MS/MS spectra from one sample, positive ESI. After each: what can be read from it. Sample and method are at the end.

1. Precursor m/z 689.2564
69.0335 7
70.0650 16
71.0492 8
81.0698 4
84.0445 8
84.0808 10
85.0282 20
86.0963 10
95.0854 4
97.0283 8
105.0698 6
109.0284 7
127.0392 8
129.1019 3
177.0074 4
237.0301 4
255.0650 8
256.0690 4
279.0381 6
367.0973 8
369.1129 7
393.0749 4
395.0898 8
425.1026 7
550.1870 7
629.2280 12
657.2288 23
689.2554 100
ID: Losses from the precursor: CH4O to 657.2288. Fragments with one fitting formula: 129.1019 C6H13N2O+, 127.0392 C6H7O3+, 109.0284 C6H5O2+, 105.0698 C8H9+, 97.0283 C5H5O2+, 95.0854 C7H11+, 86.0963 C5H12N+, 85.0282 C4H5O2+, 84.0808 C5H10N+, 84.0445 C4H6NO+, 81.0698 C6H9+, 71.0492 C4H7O+, 70.0650 C4H8N+, 69.0335 C4H5O+. Possible markers: 86.0963 (leucine or isoleucine immonium), 84.0808 (lysine or pipecolate immonium), 84.0445 (glutamate or glutamine fragment). Formula: undetermined. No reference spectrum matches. Energy setting: 27.5.

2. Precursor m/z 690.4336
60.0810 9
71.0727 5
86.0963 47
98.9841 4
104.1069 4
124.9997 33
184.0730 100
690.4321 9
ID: Formula candidates: C35H65NO10P+, score 0.77. Assuming C35H65NO10P+: peaks explained: 184.0730 C5H15NO4P+, 124.9997 C2H6O4P+, 98.9841 H4O4P+, 86.0963 C5H12N+, 60.0810 C3H10N+. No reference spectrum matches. Energy setting: 27.5.

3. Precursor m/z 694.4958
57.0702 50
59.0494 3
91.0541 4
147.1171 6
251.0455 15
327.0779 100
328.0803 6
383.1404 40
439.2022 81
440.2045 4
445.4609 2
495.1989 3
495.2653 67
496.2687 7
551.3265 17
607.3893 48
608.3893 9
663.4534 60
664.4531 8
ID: Losses from the precursor: CH5N to 663.4534. Fragments with one fitting formula: 147.1171 C11H15+, 57.0702 C4H9+. Formula candidates: C43H69NO4P+, score 0.15. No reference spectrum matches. Energy setting: 27.5.

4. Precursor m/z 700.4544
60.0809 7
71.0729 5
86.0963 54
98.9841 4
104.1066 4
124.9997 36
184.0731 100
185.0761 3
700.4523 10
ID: Formula candidates: C37H67NO9P+, score 0.68. The first would be C37H66NO9P as [M+H]+. Assuming C37H67NO9P+: main product ions: 184.0731 C5H15NO4P+, 124.9997 C2H6O4P+, 98.9841 H4O4P+, 86.0963 C5H12N+, 60.0809 C3H10N+. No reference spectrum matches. Energy setting: 27.5.

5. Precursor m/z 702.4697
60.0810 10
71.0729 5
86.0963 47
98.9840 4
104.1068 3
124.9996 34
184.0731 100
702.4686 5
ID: Best ion formula, uncertain: C37H69NO9P+. Energy setting: 27.5.
Peak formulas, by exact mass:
  60.0810 C3H10N+
  86.0963 C5H12N+
  98.9840 H4O4P+
  124.9996 C2H6O4P+
  184.0731 C5H15NO4P+
  702.4686 C37H69NO9P+ precursor

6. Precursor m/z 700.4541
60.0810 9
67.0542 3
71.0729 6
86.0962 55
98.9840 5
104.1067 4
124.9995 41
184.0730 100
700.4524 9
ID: Formula candidates: C37H67NO9P+, score 0.64. Assuming C37H67NO9P+: peaks explained: 184.0730 C5H15NO4P+, 124.9995 C2H6O4P+, 104.1067 C5H14NO+, 98.9840 H4O4P+, 86.0962 C5H12N+, 60.0810 C3H10N+. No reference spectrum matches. Energy setting: 27.5.

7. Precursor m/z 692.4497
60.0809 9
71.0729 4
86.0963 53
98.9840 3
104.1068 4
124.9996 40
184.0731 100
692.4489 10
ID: Best ion formula, uncertain: C35H67NO10P+. Energy setting: 27.5.
Peak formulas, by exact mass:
  60.0809 C3H10N+
  86.0963 C5H12N+
  104.1068 C5H14NO+
  124.9996 C2H6O4P+
  184.0731 C5H15NO4P+
  692.4489 C35H67NO10P+ precursor

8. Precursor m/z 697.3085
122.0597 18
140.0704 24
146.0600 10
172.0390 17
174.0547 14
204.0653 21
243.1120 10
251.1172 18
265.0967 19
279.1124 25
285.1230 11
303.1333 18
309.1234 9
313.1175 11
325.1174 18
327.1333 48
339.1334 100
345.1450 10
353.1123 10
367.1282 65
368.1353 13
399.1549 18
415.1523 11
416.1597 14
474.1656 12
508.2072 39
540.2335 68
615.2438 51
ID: Fragments with one fitting formula: 140.0704 C7H10NO2+, 122.0597 C7H8NO+. Formula: undetermined. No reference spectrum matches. Energy setting: 27.5.

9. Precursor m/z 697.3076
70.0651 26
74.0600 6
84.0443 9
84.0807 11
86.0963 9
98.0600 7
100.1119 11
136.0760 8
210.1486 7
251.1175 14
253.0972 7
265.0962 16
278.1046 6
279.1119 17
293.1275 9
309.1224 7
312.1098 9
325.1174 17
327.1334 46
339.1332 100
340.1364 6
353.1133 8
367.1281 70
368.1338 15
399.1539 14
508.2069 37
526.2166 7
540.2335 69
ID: Fragments with one fitting formula: 136.0760 C8H10NO+, 100.1119 C6H14N+, 98.0600 C5H8NO+, 86.0963 C5H12N+, 84.0807 C5H10N+, 84.0443 C4H6NO+, 74.0600 C3H8NO+, 70.0651 C4H8N+. Possible markers: 70.0651 (proline immonium). Formula: undetermined. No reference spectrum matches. Energy setting: 27.5.

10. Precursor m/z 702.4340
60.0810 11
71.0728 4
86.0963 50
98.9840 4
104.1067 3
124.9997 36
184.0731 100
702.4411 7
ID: Probably PC 28:4;O2, C36H64NO10P, as [M+H]+. Energy setting: 27.5.
Peak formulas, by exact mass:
  60.0810 C3H10N+
  86.0963 C5H12N+
  124.9997 C2H6O4P+
  184.0731 C5H15NO4P+
  702.4411 C36H65NO10P+ precursor

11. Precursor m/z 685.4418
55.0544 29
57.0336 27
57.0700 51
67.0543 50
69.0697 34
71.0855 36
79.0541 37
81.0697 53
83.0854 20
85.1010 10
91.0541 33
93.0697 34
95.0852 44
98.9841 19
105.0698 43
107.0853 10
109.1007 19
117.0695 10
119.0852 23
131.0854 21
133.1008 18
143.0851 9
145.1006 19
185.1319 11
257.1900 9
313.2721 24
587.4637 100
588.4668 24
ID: Losses from the precursor: H3PO4 to 587.4637. Fragments with one fitting formula: 145.1006 C11H13+, 143.0851 C11H11+, 133.1008 C10H13+, 131.0854 C10H11+, 119.0852 C9H11+, 117.0695 C9H9+, 109.1007 C8H13+, 107.0853 C8H11+, 105.0698 C8H9+, 95.0852 C7H11+, 93.0697 C7H9+, 91.0541 C7H7+, 85.1010 C6H13+, 83.0854 C6H11+, 81.0697 C6H9+, 79.0541 C6H7+, 71.0855 C5H11+, 69.0697 C5H9+, 67.0543 C5H7+, 57.0700 C4H9+, 57.0336 C3H5O+, 55.0544 C4H7+. Possible markers: 91.0541 (benzyl or tropylium). Formula: undetermined. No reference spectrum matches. Energy setting: 27.5.

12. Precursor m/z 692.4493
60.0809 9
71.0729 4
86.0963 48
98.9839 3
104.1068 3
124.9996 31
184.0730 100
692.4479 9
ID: Best ion formula, uncertain: C35H67NO10P+. Energy setting: 27.5.
Peak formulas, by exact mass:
  60.0809 C3H10N+
  86.0963 C5H12N+
  124.9996 C2H6O4P+
  184.0730 C5H15NO4P+
  692.4479 C35H67NO10P+ precursor

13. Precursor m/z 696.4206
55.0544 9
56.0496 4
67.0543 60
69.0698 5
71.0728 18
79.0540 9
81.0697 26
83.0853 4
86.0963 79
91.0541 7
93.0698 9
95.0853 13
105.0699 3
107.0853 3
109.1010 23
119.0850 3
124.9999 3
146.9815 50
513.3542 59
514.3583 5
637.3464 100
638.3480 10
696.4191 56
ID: Best ion formula, uncertain: C35H64NNaO9P+. Energy setting: 27.5.
Peak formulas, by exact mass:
  55.0544 C4H7+
  67.0543 C5H7+
  69.0698 C5H9+
  79.0540 C6H7+
  81.0697 C6H9+
  83.0853 C6H11+
  86.0963 C5H12N+
  91.0541 C7H7+
  93.0698 C7H9+
  95.0853 C7H11+
  109.1010 C8H13+
  146.9815 C2H5NaO4P+
  637.3464 C32H55NaO9P+ (C3H9N lost)
  696.4191 C35H64NNaO9P+ precursor

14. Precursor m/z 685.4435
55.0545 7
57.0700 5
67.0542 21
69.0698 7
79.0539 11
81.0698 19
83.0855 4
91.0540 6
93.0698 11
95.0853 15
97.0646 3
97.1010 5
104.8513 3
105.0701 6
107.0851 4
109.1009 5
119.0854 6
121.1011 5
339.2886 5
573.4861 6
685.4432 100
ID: Fragments with one fitting formula: 121.1011 C9H13+, 119.0854 C9H11+, 109.1009 C8H13+, 107.0851 C8H11+, 105.0701 C8H9+, 97.1010 C7H13+, 97.0646 C6H9O+, 95.0853 C7H11+, 93.0698 C7H9+, 91.0540 C7H7+, 83.0855 C6H11+, 81.0698 C6H9+, 79.0539 C6H7+, 69.0698 C5H9+, 67.0542 C5H7+, 57.0700 C4H9+, 55.0545 C4H7+. Possible markers: 91.0540 (benzyl or tropylium). Formula: undetermined. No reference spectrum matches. Energy setting: 27.5.

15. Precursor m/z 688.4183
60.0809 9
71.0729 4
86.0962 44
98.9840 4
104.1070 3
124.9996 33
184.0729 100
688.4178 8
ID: Best ion formula, uncertain: C33H64NNaO10P+. Likely class: Glycerophospholipids. Energy setting: 27.5.
Peak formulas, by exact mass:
  60.0809 C3H10N+
  86.0962 C5H12N+
  688.4178 C33H64NNaO10P+ precursor

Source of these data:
Source given for the study: Glycine max
Instrument: Q Exactive
Project: Reference metabolome of Glycine max, several tissues, redundant spectra removed
